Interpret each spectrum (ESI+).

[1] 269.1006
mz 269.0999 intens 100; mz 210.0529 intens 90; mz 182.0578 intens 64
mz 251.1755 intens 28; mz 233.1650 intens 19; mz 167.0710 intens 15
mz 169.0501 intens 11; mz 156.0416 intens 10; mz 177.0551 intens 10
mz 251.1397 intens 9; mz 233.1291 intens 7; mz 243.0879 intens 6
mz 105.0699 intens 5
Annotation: By mass alone: 105.0699 C8H9+. No confident formula. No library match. RT 1.1 min.

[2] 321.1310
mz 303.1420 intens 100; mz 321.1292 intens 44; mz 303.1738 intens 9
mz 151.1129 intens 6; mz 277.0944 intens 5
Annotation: Composition C12H26KO7+; not identified further. This ion alone may not settle the call. Much of the strong signal is not assigned to this ion. RT 1.3 min.

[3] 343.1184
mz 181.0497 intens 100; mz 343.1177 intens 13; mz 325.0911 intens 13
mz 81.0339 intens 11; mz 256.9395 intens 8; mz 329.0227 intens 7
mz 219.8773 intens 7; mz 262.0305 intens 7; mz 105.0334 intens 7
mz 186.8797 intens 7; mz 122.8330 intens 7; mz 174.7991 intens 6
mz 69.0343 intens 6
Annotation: Formula candidates: C19H19O6+, score 0.66. If right, neutral C19H18O6, [M+H]+. If C19H19O6+: peaks explained: 181.0497 C9H9O4+, 105.0334 C7H5O+, 81.0339 C5H5O+, 69.0343 C4H5O+. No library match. RT 1.6 min.

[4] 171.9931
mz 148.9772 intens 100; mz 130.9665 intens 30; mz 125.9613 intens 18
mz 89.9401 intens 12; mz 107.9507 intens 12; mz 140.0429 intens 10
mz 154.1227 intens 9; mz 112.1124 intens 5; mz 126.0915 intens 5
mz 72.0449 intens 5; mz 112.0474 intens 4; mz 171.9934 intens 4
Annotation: Likely inorganic or metal-containing ion. RT 1.7 min.

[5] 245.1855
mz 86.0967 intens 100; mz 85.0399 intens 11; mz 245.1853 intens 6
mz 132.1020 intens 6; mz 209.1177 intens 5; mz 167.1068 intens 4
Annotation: [M+H]+ of C12H24N2O3; a weak lead is H-Leu-Ile-OH, CCC(C)C(NC(=O)C(N)CC(C)C)C(=O)O or something close to it. Class: Carboxylic acids and derivatives. RT 1.9 min.
Ranked candidates for C12H24N2O3 [M+H]+: Leucylleucine, CC(C)CC(N)C(=O)NC(CC(C)C)C(=O)O 0.22; H-Leu-Ile-OH, CCC(C)C(NC(=O)C(N)CC(C)C)C(=O)O 0.10; not listed 0.68
Annotated peaks: 85.0399 C3H5N2O+; 86.0967 C5H12N+; 132.1020 C6H14NO2+; 167.1068 C10H15O2+; 245.1853 C12H25N2O3+ precursor

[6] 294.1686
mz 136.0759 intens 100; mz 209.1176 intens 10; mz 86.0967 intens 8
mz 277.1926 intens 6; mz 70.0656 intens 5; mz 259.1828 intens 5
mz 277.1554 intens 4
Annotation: By mass alone: 136.0759 C8H10NO+, 86.0967 C5H12N+, 70.0656 C4H8N+. Often a marker: 136.0759 (tyrosine immonium); isomers are possible. No confident formula. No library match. RT 2.0 min.

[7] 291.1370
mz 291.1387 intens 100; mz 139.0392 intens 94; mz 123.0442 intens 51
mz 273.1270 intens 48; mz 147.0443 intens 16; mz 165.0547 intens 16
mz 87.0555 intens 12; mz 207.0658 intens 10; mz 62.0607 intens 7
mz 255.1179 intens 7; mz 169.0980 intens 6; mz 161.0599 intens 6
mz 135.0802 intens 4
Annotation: Losses from the precursor: H2O to 273.1270. Formula candidates: C12H23N2O4S+, score 0.81. If right, neutral C12H22N2O4S, [M+H]+. If C12H23N2O4S+: fragment formulas: 273.1270 C12H21N2O3S+, 169.0980 C8H13N2O2+, 165.0547 C9H9O3+, 161.0599 C10H9O2+, 147.0443 C9H7O2+, 139.0392 C7H7O3+, 135.0802 C9H11O+, 123.0442 C7H7O2+, 87.0555 C3H7N2O+, 62.0607 C2H8NO+. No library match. RT 2.0 min.

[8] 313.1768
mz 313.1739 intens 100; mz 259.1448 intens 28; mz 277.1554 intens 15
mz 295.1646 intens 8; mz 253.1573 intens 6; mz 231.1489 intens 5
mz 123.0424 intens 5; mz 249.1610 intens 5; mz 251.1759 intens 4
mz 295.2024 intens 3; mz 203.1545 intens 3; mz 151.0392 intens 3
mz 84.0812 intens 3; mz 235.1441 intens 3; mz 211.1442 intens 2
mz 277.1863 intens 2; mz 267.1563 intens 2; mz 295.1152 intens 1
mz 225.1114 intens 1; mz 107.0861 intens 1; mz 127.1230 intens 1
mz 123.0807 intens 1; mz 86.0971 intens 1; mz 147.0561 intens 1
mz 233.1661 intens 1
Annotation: Losses from the precursor: 2 H2O to 277.1554, 3 H2O to 259.1448, CH2O2 + H2O to 249.1610. Formula candidates: C15H25N2O5+, score 0.85. If right, neutral C15H24N2O5, [M+H]+. If C15H25N2O5+: main product ions: 295.1646 C15H23N2O4+, 277.1554 C15H21N2O3+, 259.1448 C15H19N2O2+, 251.1759 C14H23N2O2+, 249.1610 C14H21N2O2+, 235.1441 C13H19N2O2+, 233.1661 C14H21N2O+, 231.1489 C14H19N2O+, 211.1442 C11H19N2O2+, 203.1545 C13H19N2+, 151.0392 C8H7O3+, 147.0561 C8H7N2O+, 127.1230 C7H15N2+, 123.0807 C8H11O+, 107.0861 C8H11+, 86.0971 C5H12N+, 84.0812 C5H10N+. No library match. RT 2.2 min.

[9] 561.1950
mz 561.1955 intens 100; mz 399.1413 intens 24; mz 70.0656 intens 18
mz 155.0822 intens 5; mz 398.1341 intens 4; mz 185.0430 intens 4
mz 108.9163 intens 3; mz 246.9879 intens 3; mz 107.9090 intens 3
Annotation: Losses from the precursor: C6H10O5 to 399.1413. By mass alone: 155.0822 C7H11N2O2+, 70.0656 C4H8N+. Often a marker: 70.0656 (proline immonium); isomers are possible. No confident formula. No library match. RT 2.4 min.

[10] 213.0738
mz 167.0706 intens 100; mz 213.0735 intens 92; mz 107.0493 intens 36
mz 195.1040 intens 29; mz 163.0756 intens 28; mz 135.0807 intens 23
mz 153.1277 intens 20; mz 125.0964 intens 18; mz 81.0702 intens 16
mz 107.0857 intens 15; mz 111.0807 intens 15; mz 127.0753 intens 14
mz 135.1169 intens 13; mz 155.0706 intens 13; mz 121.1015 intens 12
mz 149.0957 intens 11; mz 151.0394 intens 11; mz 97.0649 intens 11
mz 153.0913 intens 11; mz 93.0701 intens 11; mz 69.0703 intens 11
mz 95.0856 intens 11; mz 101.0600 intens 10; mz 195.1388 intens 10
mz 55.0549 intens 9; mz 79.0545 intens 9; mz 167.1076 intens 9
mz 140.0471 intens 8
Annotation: Ion formula probably C8H14NaO5+. The call may need more than this one scan. RT 2.6 min.

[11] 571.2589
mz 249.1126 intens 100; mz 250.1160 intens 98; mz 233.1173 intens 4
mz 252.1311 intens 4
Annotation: [M+NH4]+ of C27H36O12; a weak lead is COc1cc(C2Oc3c(OC)cc(CCCO)cc3C2COC2OC(CO)C(O)C(O)C2O)cc(OC)c1O or something close to it. Class: 2-arylbenzofuran flavonoids. What was isolated is the M+1 isotope of that ion. RT 2.7 min.

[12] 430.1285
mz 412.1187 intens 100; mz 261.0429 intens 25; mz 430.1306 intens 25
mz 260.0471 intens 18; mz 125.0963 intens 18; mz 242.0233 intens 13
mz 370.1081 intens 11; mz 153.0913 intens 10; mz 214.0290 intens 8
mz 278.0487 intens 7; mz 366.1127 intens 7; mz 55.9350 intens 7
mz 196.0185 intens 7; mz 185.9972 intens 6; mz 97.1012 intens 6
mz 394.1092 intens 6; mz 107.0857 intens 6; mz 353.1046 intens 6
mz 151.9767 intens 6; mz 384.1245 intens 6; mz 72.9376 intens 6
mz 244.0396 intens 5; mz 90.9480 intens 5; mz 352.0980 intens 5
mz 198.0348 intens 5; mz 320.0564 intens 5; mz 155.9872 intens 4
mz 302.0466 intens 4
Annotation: Losses from the precursor: H2O to 412.1187, C2H4O2 to 370.1081. Formula candidates: C17H24N3O8S+, score 0.82. If right, neutral C17H23N3O8S, [M+H]+. If C17H24N3O8S+: assigned ions: 412.1187 C17H22N3O7S+, 384.1245 C16H22N3O6S+, 370.1081 C15H20N3O6S+, 366.1127 C16H20N3O5S+, 278.0487 C13H12NO4S+, 261.0429 C10H13O6S+, 244.0396 C8H10N3O4S+, 242.0233 C8H8N3O4S+, 196.0185 C7H6N3O2S+, 185.9972 C5H4N3O3S+, 155.9872 C4H2N3O2S+, 153.0913 C9H13O2+, 125.0963 C8H13O+, 107.0857 C8H11+, 97.1012 C7H13+. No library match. RT 2.9 min.

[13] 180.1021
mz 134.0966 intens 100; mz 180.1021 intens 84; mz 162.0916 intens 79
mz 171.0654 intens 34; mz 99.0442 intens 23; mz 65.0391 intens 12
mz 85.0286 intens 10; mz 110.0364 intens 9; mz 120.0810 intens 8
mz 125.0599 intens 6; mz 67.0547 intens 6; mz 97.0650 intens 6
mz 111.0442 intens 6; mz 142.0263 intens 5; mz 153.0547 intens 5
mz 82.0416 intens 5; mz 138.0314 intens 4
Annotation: Likely formula C10H13NO2 ([M+H]+, ion C10H14NO2+). RT 3.1 min.
Annotated peaks: 65.0391 C5H5+; 67.0547 C5H7+; 85.0286 C4H5O2+; 97.0650 C6H9O+; 99.0442 C5H7O2+; 111.0442 C6H7O2+; 120.0810 C8H10N+; 125.0599 C7H9O2+; 134.0966 C9H12N+; 162.0916 C10H12NO+; 180.1021 C10H14NO2+ precursor

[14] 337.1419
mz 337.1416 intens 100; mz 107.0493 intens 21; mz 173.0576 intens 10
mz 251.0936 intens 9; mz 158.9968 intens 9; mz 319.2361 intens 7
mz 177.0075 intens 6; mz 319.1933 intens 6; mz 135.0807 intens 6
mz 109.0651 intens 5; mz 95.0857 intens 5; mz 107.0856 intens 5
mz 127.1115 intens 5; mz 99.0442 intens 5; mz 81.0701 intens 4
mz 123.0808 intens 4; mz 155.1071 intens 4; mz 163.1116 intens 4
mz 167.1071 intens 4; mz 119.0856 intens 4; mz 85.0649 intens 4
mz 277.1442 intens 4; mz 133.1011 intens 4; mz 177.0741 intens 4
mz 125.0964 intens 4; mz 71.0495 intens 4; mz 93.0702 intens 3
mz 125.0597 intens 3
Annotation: [M+Na]+ of C19H22O4; probably Platyphyllonol, O=C(CCc1ccc(O)cc1)CC(O)CCc1ccc(O)cc1 or a near isomer. RT 3.4 min.
Ranked candidates for C19H22O4 [M+Na]+: Platyphyllonol, O=C(CCc1ccc(O)cc1)CC(O)CCc1ccc(O)cc1 0.46; not listed 0.54
Annotated peaks: 71.0495 C4H7O+; 81.0701 C6H9+; 85.0649 C5H9O+; 93.0702 C7H9+; 95.0857 C7H11+; 99.0442 C5H7O2+; 107.0493 C7H7O+; 107.0856 C8H11+; 109.0651 C7H9O+; 119.0856 C9H11+; 123.0808 C8H11O+; 125.0597 C7H9O2+; 125.0964 C8H13O+; 127.1115 C8H15O+; 133.1011 C10H13+; 135.0807 C9H11O+; 155.1071 C9H15O2+; 163.1116 C11H15O+; 167.1071 C10H15O2+; 173.0576 C9H10NaO2+; 277.1442 C16H21O4+; 337.1416 C19H22NaO4+ precursor

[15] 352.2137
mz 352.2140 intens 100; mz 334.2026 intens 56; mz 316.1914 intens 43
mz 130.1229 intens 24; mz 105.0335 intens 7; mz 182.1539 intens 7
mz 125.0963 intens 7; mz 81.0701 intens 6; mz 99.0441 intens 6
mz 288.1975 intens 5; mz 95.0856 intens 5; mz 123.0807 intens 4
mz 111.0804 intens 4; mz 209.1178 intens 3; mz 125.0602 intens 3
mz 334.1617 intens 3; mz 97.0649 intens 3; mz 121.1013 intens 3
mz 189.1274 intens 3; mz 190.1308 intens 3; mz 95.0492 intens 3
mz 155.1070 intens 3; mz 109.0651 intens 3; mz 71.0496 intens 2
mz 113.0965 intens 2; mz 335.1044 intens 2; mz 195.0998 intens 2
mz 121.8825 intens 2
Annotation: Losses from the precursor: H2O to 334.2026. Formula candidates: C19H30NO5+, score 0.79. If right, neutral C19H29NO5, [M+H]+. If C19H30NO5+: main product ions: 334.2026 C19H28NO4+, 316.1914 C19H26NO3+, 288.1975 C18H26NO2+, 209.1178 C12H17O3+, 189.1274 C13H17O+, 182.1539 C11H20NO+, 155.1070 C9H15O2+, 130.1229 C7H16NO+, 125.0963 C8H13O+, 125.0602 C7H9O2+, 123.0807 C8H11O+, 121.1013 C9H13+, 113.0965 C7H13O+, 111.0804 C7H11O+, 109.0651 C7H9O+, 105.0335 C7H5O+, 99.0441 C5H7O2+, 97.0649 C6H9O+, 95.0856 C7H11+, 95.0492 C6H7O+, 81.0701 C6H9+, 71.0496 C4H7O+. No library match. RT 3.8 min.

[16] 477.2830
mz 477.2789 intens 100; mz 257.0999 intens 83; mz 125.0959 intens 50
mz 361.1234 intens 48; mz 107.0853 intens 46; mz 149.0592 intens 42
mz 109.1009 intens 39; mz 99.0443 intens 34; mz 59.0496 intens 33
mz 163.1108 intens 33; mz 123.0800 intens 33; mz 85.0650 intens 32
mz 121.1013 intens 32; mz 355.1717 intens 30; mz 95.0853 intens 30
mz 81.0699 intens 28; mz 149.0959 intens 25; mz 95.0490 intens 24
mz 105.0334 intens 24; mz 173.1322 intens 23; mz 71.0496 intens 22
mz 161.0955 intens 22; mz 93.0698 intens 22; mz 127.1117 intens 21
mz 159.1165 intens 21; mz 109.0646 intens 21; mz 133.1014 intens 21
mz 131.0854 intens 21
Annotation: By mass alone: 173.1322 C13H17+, 159.1165 C12H15+, 133.1014 C10H13+, 131.0854 C10H11+, 127.1117 C8H15O+, 121.1013 C9H13+, 109.1009 C8H13+, 107.0853 C8H11+, 99.0443 C5H7O2+, 95.0853 C7H11+, 95.0490 C6H7O+, 93.0698 C7H9+, 85.0650 C5H9O+, 81.0699 C6H9+, 71.0496 C4H7O+, 59.0496 C3H7O+. No confident formula. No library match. RT 4.6 min.

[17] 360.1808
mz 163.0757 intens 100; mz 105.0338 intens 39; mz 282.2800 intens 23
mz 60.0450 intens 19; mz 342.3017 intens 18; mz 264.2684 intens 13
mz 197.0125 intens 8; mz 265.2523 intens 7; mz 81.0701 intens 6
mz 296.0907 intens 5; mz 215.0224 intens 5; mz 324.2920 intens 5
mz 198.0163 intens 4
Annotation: [M+NH4]+ of C20H22O5; a weak lead is Di(propylene glycol) dibenzoate, CC(COCC(C)OC(=O)c1ccccc1)OC(=O)c1ccccc1 or something close to it. Class: Benzene and substituted derivatives. RT 5.4 min.
Ranked candidates for C20H22O5 [M+NH4]+: Di(propylene glycol) dibenzoate, CC(COCC(C)OC(=O)c1ccccc1)OC(=O)c1ccccc1 0.37; 2-(2-benzoyloxypropoxy)propyl benzoate, CC(COC(=O)c1ccccc1)OCC(C)OC(=O)c1ccccc1 0.15; 3-(3-benzoyloxypropoxy)propyl benzoate, O=C(OCCCOCCCOC(=O)c1ccccc1)c1ccccc1 0.12; 2-(1-benzoyloxypropan-2-yloxy)propyl benzoate, CC(COC(=O)c1ccccc1)OC(C)COC(=O)c1ccccc1 0.08; not listed 0.28
Annotated peaks: 81.0701 C6H9+; 105.0338 C7H5O+; 163.0757 C10H11O2+

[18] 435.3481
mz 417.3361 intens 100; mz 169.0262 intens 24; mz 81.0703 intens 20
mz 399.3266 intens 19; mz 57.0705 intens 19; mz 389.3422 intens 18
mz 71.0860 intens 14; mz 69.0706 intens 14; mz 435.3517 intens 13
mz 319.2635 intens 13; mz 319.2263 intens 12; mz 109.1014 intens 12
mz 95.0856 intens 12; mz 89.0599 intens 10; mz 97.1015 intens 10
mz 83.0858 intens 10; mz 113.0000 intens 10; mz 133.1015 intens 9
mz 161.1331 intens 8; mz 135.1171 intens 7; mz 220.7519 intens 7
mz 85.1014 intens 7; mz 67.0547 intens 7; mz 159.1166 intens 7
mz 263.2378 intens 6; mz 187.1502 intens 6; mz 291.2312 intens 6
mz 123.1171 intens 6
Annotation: Ion formula probably C27H47O4+. RT 6.5 min.
Annotated peaks: 57.0705 C4H9+; 67.0547 C5H7+; 69.0706 C5H9+; 71.0860 C5H11+; 81.0703 C6H9+; 83.0858 C6H11+; 85.1014 C6H13+; 95.0856 C7H11+; 97.1015 C7H13+; 109.1014 C8H13+; 123.1171 C9H15+; 133.1015 C10H13+; 135.1171 C10H15+; 159.1166 C12H15+; 161.1331 C12H17+; 263.2378 C18H31O+; 291.2312 C19H31O2+; 319.2263 C20H31O3+; 319.2635 C21H35O2+; 389.3422 C26H45O2+; 399.3266 C27H43O2+; 417.3361 C27H45O3+; 435.3517 C27H47O4+ precursor

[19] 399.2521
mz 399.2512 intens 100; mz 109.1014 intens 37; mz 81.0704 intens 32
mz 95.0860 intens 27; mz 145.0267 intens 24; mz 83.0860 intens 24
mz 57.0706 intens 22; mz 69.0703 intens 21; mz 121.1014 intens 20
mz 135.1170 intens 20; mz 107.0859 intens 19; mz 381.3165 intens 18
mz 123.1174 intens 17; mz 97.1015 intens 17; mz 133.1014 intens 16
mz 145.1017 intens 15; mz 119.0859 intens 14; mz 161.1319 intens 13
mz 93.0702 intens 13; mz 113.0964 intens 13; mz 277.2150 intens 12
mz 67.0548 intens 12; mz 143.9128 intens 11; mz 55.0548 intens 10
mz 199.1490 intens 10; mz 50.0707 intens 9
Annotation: Ion formula probably C23H36NaO4+. RT 6.5 min.
Annotated peaks: 55.0548 C4H7+; 57.0706 C4H9+; 67.0548 C5H7+; 69.0703 C5H9+; 81.0704 C6H9+; 83.0860 C6H11+; 93.0702 C7H9+; 95.0860 C7H11+; 97.1015 C7H13+; 107.0859 C8H11+; 109.1014 C8H13+; 113.0964 C7H13O+; 119.0859 C9H11+; 121.1014 C9H13+; 123.1174 C9H15+; 133.1014 C10H13+; 135.1170 C10H15+; 145.0267 C7H6NaO2+; 145.1017 C11H13+; 161.1319 C12H17+; 199.1490 C15H19+; 277.2150 C16H30NaO2+; 399.2512 C23H36NaO4+ precursor

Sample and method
Source: Homo sapiens
Acquired on: Q Exactive
Extract: methanol-water (4:1)
Treatment: bacteriophage therapy with antibiotics
Clinical group: Staphylococcus aureus device infection
Material: saliva swab
Method: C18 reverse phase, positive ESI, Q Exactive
Time: day 22
Study: Bacteriophage
Keywords: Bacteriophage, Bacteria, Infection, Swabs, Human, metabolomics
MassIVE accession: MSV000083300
